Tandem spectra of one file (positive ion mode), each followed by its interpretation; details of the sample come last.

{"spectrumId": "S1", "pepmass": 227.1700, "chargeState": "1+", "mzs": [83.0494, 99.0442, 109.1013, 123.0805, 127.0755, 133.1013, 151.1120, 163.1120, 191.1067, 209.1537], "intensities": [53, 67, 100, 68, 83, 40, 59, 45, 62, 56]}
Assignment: No annotation. It comes off at 3.1 min.

{"spectrumId": "S2", "pepmass": 236.2010, "chargeState": "1+", "mzs": [81.0702, 86.0602, 93.0700, 95.0857, 107.0857, 121.0648, 136.1121, 152.1071, 167.1307, 236.2010], "intensities": [10, 16, 11, 9, 21, 18, 15, 49, 70, 100], "assignment": ["C6H9+", "C4H8NO+", "C7H9+", "C7H11+", "C8H11+", "C8H9O+", "C9H14N+", "C9H14NO+", "", "C15H26NO+ precursor"]}
Assignment: Ion formula probably C15H26NO+. (p = 0.82). It comes off at 3.5 min.

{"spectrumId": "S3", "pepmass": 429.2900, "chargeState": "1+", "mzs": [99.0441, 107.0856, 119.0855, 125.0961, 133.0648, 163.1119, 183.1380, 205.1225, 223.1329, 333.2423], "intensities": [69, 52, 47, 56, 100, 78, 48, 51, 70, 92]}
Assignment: Fragments with one fitting formula: 119.0855 C9H11+, 107.0856 C8H11+. It comes off at 4.4 min.

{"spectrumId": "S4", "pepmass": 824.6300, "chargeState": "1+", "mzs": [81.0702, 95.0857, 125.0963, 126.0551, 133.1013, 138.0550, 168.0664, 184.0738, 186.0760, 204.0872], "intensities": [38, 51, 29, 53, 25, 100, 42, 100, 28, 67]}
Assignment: Fragments with one fitting formula: 168.0664 C8H10NO3+, 95.0857 C7H11+, 81.0702 C6H9+. It comes off at 6.1 min.

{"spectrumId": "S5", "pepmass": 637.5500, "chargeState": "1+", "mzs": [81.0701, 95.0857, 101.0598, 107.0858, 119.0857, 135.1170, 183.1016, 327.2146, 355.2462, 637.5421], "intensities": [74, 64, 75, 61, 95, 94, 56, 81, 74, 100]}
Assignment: Fragments with one fitting formula: 135.1170 C10H15+, 119.0857 C9H11+, 107.0858 C8H11+, 95.0857 C7H11+, 81.0701 C6H9+. It comes off at 6.3 min.

{"spectrumId": "S6", "pepmass": 793.5700, "chargeState": "1+", "mzs": [59.0497, 81.0702, 87.0443, 95.0855, 107.0856, 109.1011, 151.1118, 184.0738, 447.3473, 793.5770], "intensities": [54, 31, 100, 29, 10, 17, 23, 25, 18, 20], "assignment": ["C3H7O+", "C6H9+", "C4H7O2+", "C7H11+", "C8H11+", "C8H13+", "C10H15O+", "C9H12O4+•", "C28H47O4+", "C46H82O8P+ precursor"]}
Assignment: Ion formula probably C46H82O8P+. This ion alone may not settle the call. (p = 0.85). It comes off at 6.5 min.

{"spectrumId": "S7", "pepmass": 411.3500, "chargeState": "1+", "mzs": [69.0704, 81.0701, 83.0859, 95.0857, 107.0858, 109.1014, 121.1014, 123.1168, 135.1165, 191.1798], "intensities": [32, 88, 25, 100, 23, 76, 47, 30, 25, 64], "assignment": ["C5H9+", "C6H9+", "C6H11+", "C7H11+", "C8H11+", "C8H13+", "", "C9H15+", "C10H15+", "C14H23+"]}
Assignment: A weak lead: MG 22:2, C25H46O4, [M+H]+. (p = 0.70). It comes off at 6.6 min.

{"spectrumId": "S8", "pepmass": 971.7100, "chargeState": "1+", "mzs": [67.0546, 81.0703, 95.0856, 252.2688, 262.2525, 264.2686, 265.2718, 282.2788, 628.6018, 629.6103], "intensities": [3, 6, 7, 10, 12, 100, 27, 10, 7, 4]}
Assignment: Fragments with one fitting formula: 95.0856 C7H11+, 81.0703 C6H9+. It comes off at 6.7 min.

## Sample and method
Sample origin: Homo sapiens
Mass spectrometer: Q Exactive
Study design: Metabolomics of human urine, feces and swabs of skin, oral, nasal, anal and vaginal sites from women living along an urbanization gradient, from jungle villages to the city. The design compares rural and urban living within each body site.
Run details: extract: ethanol-water (9:1); clinical group: healthy; method: C18 positive ESI, Q Exactive; material: vagina
Dataset: Amerindians UrbanizationGradient
